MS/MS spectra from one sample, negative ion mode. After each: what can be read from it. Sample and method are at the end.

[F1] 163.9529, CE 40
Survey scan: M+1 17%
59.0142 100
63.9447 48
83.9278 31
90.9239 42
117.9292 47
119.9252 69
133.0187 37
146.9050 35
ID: Reads as inorganic or metal-containing ion. RT = 1.6 min

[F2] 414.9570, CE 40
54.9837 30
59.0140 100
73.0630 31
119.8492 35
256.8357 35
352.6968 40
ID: Reads as inorganic or metal-containing ion. RT = 1.7 min

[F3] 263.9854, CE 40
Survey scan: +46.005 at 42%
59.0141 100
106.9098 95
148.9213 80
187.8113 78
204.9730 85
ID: Reads as inorganic or metal-containing ion. RT = 1.8 min

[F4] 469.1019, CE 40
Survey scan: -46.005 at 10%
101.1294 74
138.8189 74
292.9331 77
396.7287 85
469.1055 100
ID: Reads as inorganic or metal-containing ion. RT = 1.8 min

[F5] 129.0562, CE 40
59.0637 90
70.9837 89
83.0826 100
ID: Tentative composition C6H9O3-. Much of the strong signal is not assigned to this ion. The spectrum may be mixed. RT = 1.8 min

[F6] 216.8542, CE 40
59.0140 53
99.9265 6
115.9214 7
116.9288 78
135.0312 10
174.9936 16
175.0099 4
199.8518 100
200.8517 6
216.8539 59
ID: Reads as inorganic or metal-containing ion. RT = 1.8 min

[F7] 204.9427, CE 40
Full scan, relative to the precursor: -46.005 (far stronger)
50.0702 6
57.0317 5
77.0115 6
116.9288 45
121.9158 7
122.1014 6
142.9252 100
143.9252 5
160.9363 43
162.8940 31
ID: Reads as inorganic or metal-containing ion. RT = 1.8 min

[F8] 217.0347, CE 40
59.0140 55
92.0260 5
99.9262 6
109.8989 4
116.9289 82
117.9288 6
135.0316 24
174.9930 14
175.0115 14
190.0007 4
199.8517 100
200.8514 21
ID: Unknown. The spectrum may be mixed. RT = 1.9 min

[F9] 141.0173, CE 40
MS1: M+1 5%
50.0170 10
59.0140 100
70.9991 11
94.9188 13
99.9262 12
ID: Tentative composition C4H4F3O2-. RT = 2.2 min.
Peak assignments: m/z 59.0140 C2H3O2- (C2HF3 lost)
Candidates for C4H5F3O2 [M-H]-, with the chance of each: 0.28 CCOC(=O)C(F)(F)F; 0.72 something else

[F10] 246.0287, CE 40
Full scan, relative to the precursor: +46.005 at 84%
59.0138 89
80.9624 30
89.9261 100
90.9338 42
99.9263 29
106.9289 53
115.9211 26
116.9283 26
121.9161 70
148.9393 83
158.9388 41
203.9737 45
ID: Reads as inorganic or metal-containing ion. RT = 2.3 min

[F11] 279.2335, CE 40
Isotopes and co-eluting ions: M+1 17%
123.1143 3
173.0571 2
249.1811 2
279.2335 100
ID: The ion is C18H31O2-. RT = 2.4 min

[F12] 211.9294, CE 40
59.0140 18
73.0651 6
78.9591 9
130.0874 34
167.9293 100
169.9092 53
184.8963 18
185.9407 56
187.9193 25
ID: Reads as inorganic or metal-containing ion. The spectrum may be mixed. RT = 2.4 min

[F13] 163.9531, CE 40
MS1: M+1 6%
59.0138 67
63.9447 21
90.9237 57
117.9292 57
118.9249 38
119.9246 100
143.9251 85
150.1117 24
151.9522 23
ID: Reads as inorganic or metal-containing ion. RT = 2.4 min

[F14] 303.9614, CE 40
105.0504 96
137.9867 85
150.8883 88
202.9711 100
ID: Reads as inorganic or metal-containing ion. RT = 2.5 min

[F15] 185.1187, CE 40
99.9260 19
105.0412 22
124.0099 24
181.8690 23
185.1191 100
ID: The ion is C10H17O3-. The spectrum may be mixed. RT = 2.5 min

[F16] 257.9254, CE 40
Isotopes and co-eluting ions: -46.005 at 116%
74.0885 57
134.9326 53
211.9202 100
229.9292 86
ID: Reads as inorganic or metal-containing ion. RT = 2.6 min

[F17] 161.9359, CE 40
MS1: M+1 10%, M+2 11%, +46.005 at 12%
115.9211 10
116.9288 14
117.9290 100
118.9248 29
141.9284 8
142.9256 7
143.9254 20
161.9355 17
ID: Reads as inorganic or metal-containing ion. RT = 3.0 min

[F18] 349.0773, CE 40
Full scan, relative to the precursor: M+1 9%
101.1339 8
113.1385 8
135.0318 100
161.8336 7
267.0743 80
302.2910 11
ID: Unknown. RT = 3.1 min

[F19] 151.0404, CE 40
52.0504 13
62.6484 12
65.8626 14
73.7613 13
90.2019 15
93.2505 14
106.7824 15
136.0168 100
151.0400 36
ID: C8H7O3-; most likely C8H8O3 as [M-H]-. No structure assigned. A better scan would help confirm this. RT = 3.1 min.
Peak assignments: m/z 136.0168 C7H4O3-•; m/z 151.0400 C8H7O3- precursor
Candidates for C8H8O3 [M-H]-, with the chance of each: 0.06 Methyl salicylate, COC(=O)c1ccccc1O; 0.06 Vanillin, COc1cc(C=O)ccc1O; 0.04 2-hydroxy-4-methoxybenzaldehyde, COc1ccc(C=O)c(O)c1; 0.84 something else

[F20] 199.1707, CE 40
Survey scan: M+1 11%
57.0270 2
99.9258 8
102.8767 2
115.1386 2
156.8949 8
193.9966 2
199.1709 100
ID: Tentative composition C12H23O2-. RT = 3.2 min

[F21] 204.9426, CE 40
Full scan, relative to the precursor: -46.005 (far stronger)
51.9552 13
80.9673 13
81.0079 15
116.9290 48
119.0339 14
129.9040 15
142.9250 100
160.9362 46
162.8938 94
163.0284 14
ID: Reads as inorganic or metal-containing ion. RT = 3.2 min

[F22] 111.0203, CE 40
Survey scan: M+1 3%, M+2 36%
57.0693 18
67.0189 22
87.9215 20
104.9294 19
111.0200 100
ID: C4H3N2O2-; most likely C4H4N2O2 as [M-H]-. No structure assigned. RT = 3.2 min

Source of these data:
MS platform: Thermo Q Exactive HF hybrid Orbitrap
Study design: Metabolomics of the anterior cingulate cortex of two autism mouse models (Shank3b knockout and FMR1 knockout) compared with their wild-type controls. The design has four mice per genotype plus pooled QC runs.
Sample metadata: run type: pooled QC; material: Brain cortex; chromatography: Reversed phase; Thermo Hypersil GOLD aQ (100 x 2.1mm,1.9um)
Title: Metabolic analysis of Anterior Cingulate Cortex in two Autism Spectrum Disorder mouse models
